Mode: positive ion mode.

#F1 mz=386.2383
57.071:11[C4H9+] 74.097:100 87.045:5[C4H7O2+] 89.060:8[C4H9O2+] 91.055:2 95.049:3 103.039:11[C4H7O3+] 104.104:3 109.064:3 121.065:2 131.070:3 133.086:5[C6H13O3+] 159.080:3 173.096:3 189.091:2 201.092:2 205.122:2 231.101:3 259.096:3 277.105:2 305.102:4 333.095:3 333.133:3 351.105:4 368.136:3 369.116:3 374.745:2
What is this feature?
Tentative composition C16H36NO9+. Estimated probability 0.84. Elutes at 2.6 min.

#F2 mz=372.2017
57.070:9[C4H9+] 61.058:2 74.097:100[C4H12N+] 136.074:4 137.059:3 145.943:2 173.096:3 188.870:2 198.170:2 217.085:3 219.103:4 232.100:3 273.075:3 273.112:2 290.105:3 303.334:4 309.096:4 319.118:4 337.089:4 337.129:3 354.112:4 355.100:5
What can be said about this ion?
Tentative composition C18H30NO7+. A better scan would help confirm this. Estimated probability 0.82. Elutes at 2.7 min.

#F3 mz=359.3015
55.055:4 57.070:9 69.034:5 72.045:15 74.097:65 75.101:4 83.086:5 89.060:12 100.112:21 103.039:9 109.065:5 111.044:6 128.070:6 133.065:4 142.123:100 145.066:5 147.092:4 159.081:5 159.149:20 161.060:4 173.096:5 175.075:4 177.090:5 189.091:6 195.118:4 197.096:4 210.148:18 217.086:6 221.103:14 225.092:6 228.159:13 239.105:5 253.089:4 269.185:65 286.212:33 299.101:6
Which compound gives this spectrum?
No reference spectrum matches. No formula scored well. Low-mass fragments fit 159.149 C8H19N2O+, 159.081 C11H11O+, 142.123 C8H16NO+, 111.044 C6H7O2+, 109.065 C7H9O+, 103.039 C4H7O3+, 100.112 C6H14N+, 89.060 C4H9O2+, 74.097 C4H12N+, 72.045 C3H6NO+, 57.070 C4H9+. Elutes at 2.6 min.

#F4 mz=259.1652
55.055:3 82.066:2 83.050:2 100.076:100[C5H10NO+] 111.044:6[C6H7O2+] 115.076:22[C6H11O2+] 128.071:9[C6H10NO2+] 132.102:5[C6H14NO2+] 164.107:13[C10H14NO+ (C2H9NO3 lost)] 166.123:4 192.102:36[C11H14NO2+ (CH9NO2 lost)] 210.112:15[C11H16NO3+ (CH7NO lost)] 214.144:15[C11H20NO3+ (CH3NO lost)] 242.139:15[C12H20NO4+ (NH3 lost)]
Which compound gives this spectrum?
C12H23N2O4+; most likely C12H22N2O4 as [M+H]+. No structure assigned. Estimated probability 0.81. Elutes at 2.7 min.

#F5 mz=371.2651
83.086:4[C6H11+] 100.076:9[C5H10NO+ from *CCCCC(N)=O] 100.112:22[C6H14N+] 111.044:9[C6H7O2+] 128.071:23[C6H10NO2+ from *C(=O)CCCCC(N)=O] 140.071:6[C7H10NO2+] 182.154:31[C11H20NO+] 209.165:9[C12H21N2O+] 210.149:100[C12H20NO2+] 227.175:21[C12H23N2O2+ from *CCCCCCNC(=O)CCCCC(N)=O] 228.159:6[C12H22NO3+] 244.202:15[C12H26N3O2+ from *NCCCCCCNC(=O)CCCCC(N)=O] 336.227:5 337.212:18 354.238:15 371.265:4[C18H35N4O4+ (precursor)]
Identity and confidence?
Likely N'-[6-[(6-amino-6-oxohexanoyl)amino]hexyl]hexanediamide, NC(=O)CCCCC(=O)NCCCCCCNC(=O)CCCCC(N)=O (C18H34N4O4, [M+H]+). Estimated probability 0.76. Elutes at 2.8 min.
Ranked candidates for C18H34N4O4 [M+H]+: N'-[6-[(6-amino-6-oxohexanoyl)amino]hexyl]hexanediamide, NC(=O)CCCCC(=O)NCCCCCCNC(=O)CCCCC(N)=O: 0.76; none of these: 0.24

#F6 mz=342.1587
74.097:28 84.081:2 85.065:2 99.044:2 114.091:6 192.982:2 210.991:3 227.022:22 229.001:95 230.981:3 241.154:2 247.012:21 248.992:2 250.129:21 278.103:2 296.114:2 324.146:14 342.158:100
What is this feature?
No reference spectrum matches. No formula scored well. Low-mass fragments fit 114.091 C6H12NO+, 74.097 C4H12N+. Elutes at 2.7 min.

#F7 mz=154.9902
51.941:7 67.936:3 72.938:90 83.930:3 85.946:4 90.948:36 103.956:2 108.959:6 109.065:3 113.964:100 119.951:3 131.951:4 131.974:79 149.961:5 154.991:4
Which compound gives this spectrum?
Reads as inorganic or metal-containing ion. Estimated probability 0.80. Elutes at 2.8 min.

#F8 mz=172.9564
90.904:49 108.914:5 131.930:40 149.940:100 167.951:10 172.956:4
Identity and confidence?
Reads as inorganic or metal-containing ion. Estimated probability 0.80. Elutes at 2.8 min.

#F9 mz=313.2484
74.097:45[C4H12N+] 100.112:57[C6H14N+] 105.070:9[C8H9+] 107.086:7[C8H11+] 109.065:6[C7H9O+] 119.086:8[C9H11+] 133.101:7[C10H13+] 135.081:7[C9H11O+] 143.086:7[C11H11+] 147.080:6[C10H11O+] 149.096:7[C10H13O+] 151.075:9[C9H11O2+] 159.081:10[C11H11O+] 163.075:10[C10H11O2+] 168.174:13[C11H22N+] 175.076:10 177.090:9 189.091:9 192.101:6 193.085:9 203.070:9 203.107:8 207.101:7 209.164:7 218.868:12 219.036:11 219.063:17 221.116:7 231.064:6 231.101:8 236.091:6 245.186:9[C12H25N2O3+ (C5H8 lost)] 249.120:6 253.122:7 267.134:8 313.250:100[C17H33N2O3+ (precursor)]
Identity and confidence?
C17H33N2O3+; most likely C17H32N2O3 as [M+H]+. No structure assigned. Likely class: Fatty Acyls. A better scan would help confirm this. Estimated probability 0.82. Elutes at 2.7 min.
Ranked candidates for C17H32N2O3 [M+H]+: O=C(O)CCCCC(=O)NCCCCCCNC1CCCC1 (in silico): 0.16; none of these: 0.84

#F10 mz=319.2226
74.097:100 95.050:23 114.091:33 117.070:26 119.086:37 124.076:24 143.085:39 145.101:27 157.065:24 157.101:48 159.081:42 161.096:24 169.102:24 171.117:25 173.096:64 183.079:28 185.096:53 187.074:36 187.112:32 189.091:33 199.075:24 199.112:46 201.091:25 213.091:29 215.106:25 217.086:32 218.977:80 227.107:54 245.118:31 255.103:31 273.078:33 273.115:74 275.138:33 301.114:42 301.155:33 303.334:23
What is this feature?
Tentative composition C15H31N2O5+. A better scan would help confirm this. Elutes at 2.6 min.

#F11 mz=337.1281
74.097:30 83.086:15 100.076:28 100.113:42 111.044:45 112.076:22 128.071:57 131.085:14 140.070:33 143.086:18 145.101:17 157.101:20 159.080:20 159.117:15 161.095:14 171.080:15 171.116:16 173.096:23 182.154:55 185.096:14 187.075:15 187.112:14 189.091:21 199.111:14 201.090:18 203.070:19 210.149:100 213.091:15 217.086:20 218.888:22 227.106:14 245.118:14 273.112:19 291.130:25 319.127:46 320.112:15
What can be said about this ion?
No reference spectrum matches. No formula scored well. Neutral losses: CH2O2 + H2O to 273.112, C6H8O6 to 161.095. Low-mass fragments fit 143.086 C11H11+, 128.071 C6H10NO2+, 112.076 C6H10NO+, 111.044 C6H7O2+, 100.113 C6H14N+, 100.076 C5H10NO+, 83.086 C6H11+, 74.097 C4H12N+. Elutes at 2.8 min.

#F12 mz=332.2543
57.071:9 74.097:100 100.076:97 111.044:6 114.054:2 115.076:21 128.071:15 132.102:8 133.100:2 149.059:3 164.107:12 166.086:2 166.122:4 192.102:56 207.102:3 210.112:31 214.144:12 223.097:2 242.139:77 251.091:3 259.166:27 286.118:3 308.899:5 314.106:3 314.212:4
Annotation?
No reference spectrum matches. Formula candidates: C16H34N3O4+, score 0.33. Low-mass fragments fit 132.102 C6H14NO2+, 128.071 C6H10NO2+, 115.076 C6H11O2+, 111.044 C6H7O2+, 100.076 C5H10NO+, 74.097 C4H12N+. Elutes at 2.7 min.

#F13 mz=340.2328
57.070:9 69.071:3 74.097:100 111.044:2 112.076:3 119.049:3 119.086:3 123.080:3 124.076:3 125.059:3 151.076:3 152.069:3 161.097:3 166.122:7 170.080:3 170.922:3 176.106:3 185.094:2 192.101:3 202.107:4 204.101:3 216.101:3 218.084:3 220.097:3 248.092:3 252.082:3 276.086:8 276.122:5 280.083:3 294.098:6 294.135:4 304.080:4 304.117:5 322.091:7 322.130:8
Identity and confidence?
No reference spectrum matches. Formula candidates: C15H34NO7+, score 0.09. Low-mass fragments fit 74.097 C4H12N+, 57.070 C4H9+. Elutes at 2.6 min.

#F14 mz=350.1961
74.097:27[C4H12N+] 83.050:3[C5H7O+] 121.102:2[C9H13+] 126.055:2[C6H8NO2+] 140.070:2[C7H10NO2+] 145.066:3[C10H9O+] 145.101:3[C11H13+] 171.117:3[C13H15+] 173.097:3[C12H13O+] 197.097:5 199.114:4 201.092:2[C13H13O2+] 215.107:3[C14H15O2+] 217.122:5[C14H17O2+] 244.098:3 258.115:3 260.131:3 286.107:17 304.121:8 304.193:6 314.103:4 332.114:26 332.187:37[C19H26NO4+ (H2O lost)] 350.197:100[C19H28NO5+ (precursor)]
Annotation?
Tentative composition C19H28NO5+. Estimated probability 0.60. Elutes at 2.7 min.

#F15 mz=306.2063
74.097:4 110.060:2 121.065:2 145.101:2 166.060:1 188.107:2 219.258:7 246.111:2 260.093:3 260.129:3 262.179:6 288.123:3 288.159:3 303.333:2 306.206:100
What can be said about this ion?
Tentative composition C18H28NO3+. Elutes at 2.7 min.

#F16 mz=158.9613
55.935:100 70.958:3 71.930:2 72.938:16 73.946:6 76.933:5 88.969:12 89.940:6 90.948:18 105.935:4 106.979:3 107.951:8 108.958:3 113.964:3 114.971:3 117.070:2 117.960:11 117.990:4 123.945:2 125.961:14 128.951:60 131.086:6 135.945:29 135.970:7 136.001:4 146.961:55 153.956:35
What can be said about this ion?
Reads as inorganic or metal-containing ion. Estimated probability 0.80. Elutes at 2.7 min.

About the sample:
Source given for the study: environmental samples
Mass spectrometer: Q Exactive
Material: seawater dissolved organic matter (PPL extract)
Method: LC-MS/MS positive mode, Q Exactive
Setting: shipboard incubation experiment
Dataset: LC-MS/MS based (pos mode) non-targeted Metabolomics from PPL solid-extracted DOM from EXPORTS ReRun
